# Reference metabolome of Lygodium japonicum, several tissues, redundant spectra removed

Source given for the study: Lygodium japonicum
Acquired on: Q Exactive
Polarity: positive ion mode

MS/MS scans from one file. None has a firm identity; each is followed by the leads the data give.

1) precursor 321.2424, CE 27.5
55.055=428 = C4H7+; 67.055=902 = C5H7+; 69.071=451 = C5H9+; 71.086=539 = C5H11+; 79.055=759 = C6H7+; 81.071=999 = C6H9+; 91.055=812 = C7H7+; 93.070=752 = C7H9+; 95.050=446 = C6H7O+; 95.086=579 = C7H11+; 99.081=496 = C6H11O+; 105.070=777 = C8H9+; 107.086=460 = C8H11+; 117.070=281 = C9H9+; 119.086=460 = C9H11+; 131.086=389 = C10H11+; 133.101=309 = C10H13+; 145.101=303 = C11H13+; 147.117=285 = C11H15+; 205.159=422 = C14H21O+; 303.232=728; 321.242=477 = precursor
Result: C20H33O3+; most likely C20H32O3 as [M+H]+. No structure assigned.

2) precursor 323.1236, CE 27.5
71.014=39 = C3H3O2+; 146.060=49 = C9H8NO+; 148.076=77 = C9H10NO+; 165.102=41 = C9H13N2O+; 172.076=63 = C11H10NO+; 176.071=91 = C10H10NO2+; 189.102=70 = C11H13N2O+; 190.087=75 = C11H12NO2+; 193.097=76 = C10H13N2O2+; 200.071=57 = C12H10NO2+; 207.113=61 = C11H15N2O2+; 217.097=171 = C12H13N2O2+; 219.077=41 = C11H11N2O3+; 227.083=41 = C13H11N2O2+ loss of C2H8O4; 235.107=105; 242.081=51 = C14H12NO3+ loss of CH7NO3; 245.092=104 = C13H13N2O3+ loss of C2H6O3; 263.103=119 = C13H15N2O4+ loss of C2H4O2; 287.102=48 = C15H15N2O4+ loss of 2 H2O; 305.114=94 = C15H17N2O5+ loss of H2O; 306.096=67; 323.124=999 = precursor
Result: Best ion formula, uncertain: C15H19N2O6+.

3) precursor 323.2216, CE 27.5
55.055=565 = C4H7+; 67.055=915 = C5H7+; 69.071=298 = C5H9+; 79.055=659 = C6H7+; 81.071=999 = C6H9+; 83.050=492 = C5H7O+; 91.055=722 = C7H7+; 93.070=711 = C7H9+; 95.050=196 = C6H7O+; 95.086=475 = C7H11+; 105.070=622 = C8H9+; 107.086=511 = C8H11+; 109.102=590 = C8H13+; 119.086=249 = C9H11+; 121.102=210 = C9H13+; 131.086=233 = C10H11+; 133.101=966 = C10H13+; 151.112=806 = C10H15O+; 183.138=234 = C11H19O2+; 273.185=426 = C18H25O2+ loss of CH6O2; 291.195=878 = C18H27O3+ loss of CH4O; 323.221=460 = precursor
Result: A weak lead: FA 18:4;O2 methyl ester, C19H30O4, [M+H]+.

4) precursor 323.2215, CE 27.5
55.055=436 = C4H7+; 67.055=837 = C5H7+; 69.071=299 = C5H9+; 79.055=642 = C6H7+; 81.071=829 = C6H9+; 83.050=290 = C5H7O+; 91.055=672 = C7H7+; 93.070=717 = C7H9+; 95.086=530 = C7H11+; 105.070=518 = C8H9+; 107.086=475 = C8H11+; 109.101=491 = C8H13+; 119.086=279 = C9H11+; 121.065=221 = C8H9O+; 133.101=799 = C10H13+; 147.081=204 = C10H11O+; 151.112=601 = C10H15O+; 245.190=226 = C17H25O+ loss of C2H6O3; 263.201=236 = C17H27O2+ loss of C2H4O2; 273.185=457; 291.195=999 = C18H27O3+ loss of CH4O; 323.223=416 = precursor
Result: A weak lead: FA 18:4;O2 methyl ester, C19H30O4, [M+H]+.

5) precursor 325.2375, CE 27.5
55.055=200 = C4H7+; 67.055=962 = C5H7+; 79.055=738 = C6H7+; 81.071=999 = C6H9+; 91.055=370 = C7H7+; 93.070=961 = C7H9+; 95.086=601 = C7H11+; 105.070=283 = C8H9+; 107.086=481 = C8H11+; 109.102=385 = C8H13+; 119.086=235 = C9H11+; 121.101=625 = C9H13+; 123.117=242 = C9H15+; 131.086=350 = C10H11+; 133.102=234 = C10H13+; 135.117=638 = C10H15+; 145.101=251 = C11H13+; 149.133=274 = C11H17+; 159.117=246 = C12H15+; 173.133=198 = C13H17+; 215.180=516 = C16H23+; 233.190=749 = C16H25O+ loss of C3H8O3
Result: Probably MG 16:3, C19H32O4, as [M+H]+.

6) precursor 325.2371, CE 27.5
55.055=189 = C4H7+; 67.055=890 = C5H7+; 79.055=600 = C6H7+; 81.071=999 = C6H9+; 91.055=370 = C7H7+; 93.070=839 = C7H9+; 95.050=192 = C6H7O+; 95.086=632 = C7H11+; 105.070=320 = C8H9+; 107.086=515 = C8H11+; 109.102=315 = C8H13+; 119.086=289 = C9H11+; 121.101=579 = C9H13+; 123.117=244 = C9H15+; 131.086=306 = C10H11+; 133.101=247 = C10H13+; 135.117=500 = C10H15+; 145.101=301 = C11H13+; 149.133=199 = C11H17+; 159.117=247 = C12H15+; 215.179=508 = C16H23+; 233.190=566 = C16H25O+ loss of C3H8O3
Result: Probably MG 16:3, C19H32O4, as [M+H]+.

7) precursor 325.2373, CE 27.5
55.055=143 = C4H7+; 67.055=77 = C5H7+; 69.071=58 = C5H9+; 71.086=122 = C5H11+; 79.055=76 = C6H7+; 81.071=73 = C6H9+; 83.086=64 = C6H11+; 91.055=34; 93.070=52 = C7H9+; 95.050=35; 95.086=45 = C7H11+; 97.102=93 = C7H13+; 99.081=90 = C6H11O+; 107.086=56 = C8H11+; 121.065=73 = C8H9O+; 125.096=97 = C8H13O+; 135.081=35; 203.128=41 = C10H19O4+; 275.201=60 = C18H27O2+ loss of CH6O2; 293.211=999 = C18H29O3+ loss of CH4O; 294.214=59; 307.227=160 = C19H31O3+ loss of H2O
Result: A weak lead: FA 18:3;O2 methyl ester, C19H32O4, [M+H]+.

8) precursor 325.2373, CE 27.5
55.055=547 = C4H7+; 67.055=885 = C5H7+; 69.071=456 = C5H9+; 79.055=481 = C6H7+; 81.071=817 = C6H9+; 83.086=311 = C6H11+; 91.055=460 = C7H7+; 93.070=537 = C7H9+; 95.050=278 = C6H7O+; 95.086=519 = C7H11+; 97.102=195 = C7H13+; 105.070=364 = C8H9+; 107.086=464 = C8H11+; 109.102=416 = C8H13+; 119.086=246 = C9H11+; 121.101=206 = C9H13+; 131.086=179 = C10H11+; 133.101=410 = C10H13+; 135.117=229 = C10H15+; 151.112=343 = C10H15O+; 275.201=539 = C18H27O2+ loss of CH6O2; 293.211=999 = C18H29O3+ loss of CH4O
Result: A weak lead: FA 18:3;O2 methyl ester, C19H32O4, [M+H]+.

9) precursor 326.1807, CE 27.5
55.055=63 = C4H7+; 69.034=68 = C4H5O+; 69.071=72 = C5H9+; 81.034=53 = C5H5O+; 83.086=200 = C6H11+; 85.029=106 = C4H5O2+; 87.081=54 = C5H11O+; 91.055=73 = C7H7+; 97.029=69 = C5H5O2+; 98.985=999; 111.081=89 = C7H11O+; 119.049=144 = C8H7O+; 123.044=68 = C7H7O2+; 129.091=456 = C7H13O2+; 147.044=495 = C9H7O2+; 147.102=91 = C7H15O3+; 148.048=73; 163.039=135 = C9H7O3+; 164.043=259; 165.055=69 = C9H9O3+; 174.992=107; 180.102=63 = C10H14NO2+
Result: Best ion formula, uncertain: C13H28NO8+. This spectrum alone may not be enough to confirm it.

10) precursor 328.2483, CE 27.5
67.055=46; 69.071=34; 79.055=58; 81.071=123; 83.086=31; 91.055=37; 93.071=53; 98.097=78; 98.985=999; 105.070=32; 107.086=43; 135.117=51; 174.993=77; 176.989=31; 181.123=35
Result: C18H34NO4+; most likely C18H30O4 as [M+NH4]+. No structure assigned. Some main peaks are unassigned, so the spectrum may be mixed.

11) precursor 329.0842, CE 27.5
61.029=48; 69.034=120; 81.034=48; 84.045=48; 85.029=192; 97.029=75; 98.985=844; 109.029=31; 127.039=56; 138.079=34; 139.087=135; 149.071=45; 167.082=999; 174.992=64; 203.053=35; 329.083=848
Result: Small ions: 167.082 C8H11N2O2+, 139.087 C7H11N2O+, 127.039 C6H7O3+, 97.029 C5H5O2+, 85.029 C4H5O2+.

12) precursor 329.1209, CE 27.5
98.985=999; 167.068=67 = C7H12NaO3+; 174.992=72; 269.100=166 = C11H18NaO6+ loss of C2H4O2; 329.121=827 = precursor
Result: Best ion formula, uncertain: C13H22NaO8+.

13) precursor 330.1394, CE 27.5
57.034=185 = C3H5O+; 61.029=70 = C2H5O2+; 69.034=217 = C4H5O+; 73.029=427 = C3H5O2+; 81.034=41 = C5H5O+; 83.050=46 = C5H7O+; 85.029=367 = C4H5O2+; 85.066=36; 97.029=273 = C5H5O2+; 98.985=999; 115.039=262 = C5H7O3+; 127.039=95 = C6H7O3+; 133.050=104 = C5H9O4+; 138.091=41; 145.050=135 = C6H9O4+; 163.060=109 = C6H11O5+; 168.103=56 = C9H14NO2+; 174.993=37; 176.989=49 = CH5O10+; 241.071=46 = C11H13O6+ loss of H11NO4; 259.082=47 = C11H15O7+ loss of H9NO3; 295.102=47
Result: C11H24NO10+; most likely C11H20O10 as [M+NH4]+. No structure assigned. Class: Organooxygen compounds.
Possible structures for C11H20O10 [M+NH4]+ (probability): Vicianose, OC1COC(OCC2OC(O)C(O)C(O)C2O)C(O)C1O: 30% | Glcp-(1<->1)-Xylp, OCC1OC(OC2OCC(O)C(O)C2O)C(O)C(O)C1O: 3% | not listed: 67%

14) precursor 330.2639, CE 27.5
55.055=460 = C4H7+; 57.071=59 = C4H9+; 67.055=190 = C5H7+; 69.071=131 = C5H9+; 79.055=140 = C6H7+; 81.070=154 = C6H9+; 83.086=317 = C6H11+; 87.045=114 = C4H7O2+; 88.077=89; 91.055=65 = C7H7+; 93.070=88 = C7H9+; 97.102=642 = C7H13+; 98.985=999; 107.086=157 = C8H11+; 109.102=66 = C8H13+; 125.096=534 = C8H13O+; 135.081=60 = C9H11O+; 171.102=55 = C9H15O3+; 176.990=70; 189.112=937 = C9H17O4+; 218.211=93 = C12H28NO2+; 277.216=420 = C18H29O2+ loss of 2 H2O + NH3
Result: C18H36NO4+; most likely C18H32O4 as [M+NH4]+. No structure assigned.

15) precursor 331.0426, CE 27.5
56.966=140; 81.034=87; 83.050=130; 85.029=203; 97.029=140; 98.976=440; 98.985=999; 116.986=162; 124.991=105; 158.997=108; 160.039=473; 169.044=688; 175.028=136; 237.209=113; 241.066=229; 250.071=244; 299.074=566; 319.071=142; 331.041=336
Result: Best ion formula, uncertain: C9H16O11P+.

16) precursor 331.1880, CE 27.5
55.055=8 = C4H7+; 57.071=12 = C4H9+; 79.055=10 = C6H7+; 81.071=11 = C6H9+; 91.055=19 = C7H7+; 93.070=10 = C7H9+; 98.985=186; 105.071=13 = C8H9+; 117.070=10 = C9H9+; 119.086=9 = C9H11+; 159.118=9 = C12H15+; 176.989=12; 331.188=999 = precursor
Result: Best ion formula, uncertain: C18H28NaO4+.

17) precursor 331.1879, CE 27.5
67.055=7; 69.056=20; 69.060=32; 81.070=10 = C6H9+; 97.065=9; 98.985=226; 145.101=13 = C11H13+; 174.992=12; 176.989=10; 331.188=999 = precursor
Result: Best ion formula, uncertain: C18H28NaO4+.

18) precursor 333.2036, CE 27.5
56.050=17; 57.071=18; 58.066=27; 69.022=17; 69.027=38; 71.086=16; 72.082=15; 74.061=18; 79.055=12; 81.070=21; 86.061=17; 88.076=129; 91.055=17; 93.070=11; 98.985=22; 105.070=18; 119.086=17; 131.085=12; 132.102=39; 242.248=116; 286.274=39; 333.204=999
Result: Best ion formula, uncertain: C18H30NaO4+. This spectrum alone may not be enough to confirm it.

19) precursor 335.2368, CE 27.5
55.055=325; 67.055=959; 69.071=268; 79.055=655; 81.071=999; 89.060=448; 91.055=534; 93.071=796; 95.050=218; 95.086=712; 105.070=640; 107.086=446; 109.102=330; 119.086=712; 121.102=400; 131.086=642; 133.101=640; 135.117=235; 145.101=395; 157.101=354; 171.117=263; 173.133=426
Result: Small ions: 173.133 C13H17+, 171.117 C13H15+, 157.101 C12H13+, 145.101 C11H13+, 135.117 C10H15+, 133.101 C10H13+, 131.086 C10H11+, 121.102 C9H13+, 119.086 C9H11+, 109.102 C8H13+, 107.086 C8H11+, 105.070 C8H9+, 95.086 C7H11+, 95.050 C6H7O+, 93.071 C7H9+, 91.055 C7H7+, 89.060 C4H9O2+, 81.071 C6H9+, 79.055 C6H7+. Often a marker: 91.055 (benzyl or tropylium), 89.060 (polyethylene glycol unit); isomers are possible.

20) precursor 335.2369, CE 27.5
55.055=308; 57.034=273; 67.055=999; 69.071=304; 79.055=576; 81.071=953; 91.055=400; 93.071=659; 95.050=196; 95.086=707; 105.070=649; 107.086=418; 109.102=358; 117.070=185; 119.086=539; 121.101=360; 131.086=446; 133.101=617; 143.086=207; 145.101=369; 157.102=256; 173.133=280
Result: Small ions: 173.133 C13H17+, 157.102 C12H13+, 145.101 C11H13+, 143.086 C11H11+, 133.101 C10H13+, 131.086 C10H11+, 121.101 C9H13+, 119.086 C9H11+, 117.070 C9H9+, 109.102 C8H13+, 107.086 C8H11+, 105.070 C8H9+, 95.086 C7H11+, 95.050 C6H7O+, 93.071 C7H9+, 91.055 C7H7+, 81.071 C6H9+, 79.055 C6H7+. Often a marker: 91.055 (benzyl or tropylium); isomers are possible.

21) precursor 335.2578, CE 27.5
55.055=240 = C4H7+; 57.034=250 = C3H5O+; 67.055=999 = C5H7+; 69.071=223 = C5H9+; 79.055=483 = C6H7+; 81.071=941 = C6H9+; 83.086=77 = C6H11+; 91.055=247 = C7H7+; 93.070=562 = C7H9+; 95.086=704 = C7H11+; 105.070=167 = C8H9+; 107.086=291 = C8H11+; 109.102=295 = C8H13+; 119.086=114 = C9H11+; 121.101=212 = C9H13+; 123.117=105 = C9H15+; 131.086=87 = C10H11+; 133.101=104 = C10H13+; 135.117=145 = C10H15+; 149.132=86 = C11H17+; 261.222=96 = C18H29O+ loss of C3H6O2; 335.258=912 = precursor
Result: A weak lead: MG 18:3, C21H36O4, [M+H-H2O]+.

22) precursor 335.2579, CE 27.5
55.055=210 = C4H7+; 57.034=268 = C3H5O+; 67.055=988 = C5H7+; 69.071=229 = C5H9+; 79.055=440 = C6H7+; 81.071=898 = C6H9+; 83.086=129 = C6H11+; 91.055=280 = C7H7+; 93.071=578 = C7H9+; 95.086=788 = C7H11+; 105.070=176 = C8H9+; 107.086=288 = C8H11+; 109.102=333 = C8H13+; 119.086=151 = C9H11+; 121.102=222 = C9H13+; 123.117=134 = C9H15+; 131.085=93 = C10H11+; 133.101=115 = C10H13+; 135.117=188 = C10H15+; 149.133=100 = C11H17+; 261.222=100 = C18H29O+ loss of C3H6O2; 335.258=999 = precursor
Result: A weak lead: MG 18:3, C21H36O4, [M+H-H2O]+.
